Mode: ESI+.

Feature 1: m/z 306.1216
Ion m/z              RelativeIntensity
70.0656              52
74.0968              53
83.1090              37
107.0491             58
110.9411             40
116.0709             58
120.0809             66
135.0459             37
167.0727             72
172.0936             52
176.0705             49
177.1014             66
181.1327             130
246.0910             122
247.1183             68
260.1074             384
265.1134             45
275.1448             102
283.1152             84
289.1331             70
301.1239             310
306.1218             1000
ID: Composition C16H17N3NaO2+; not identified further. This ion alone may not settle the call. Retention time: 2.1 min.

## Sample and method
Sample origin: Bacillus subtilis
Treatment: untreated control
Data set: ChemProp2-Xenobiotic Metabolism
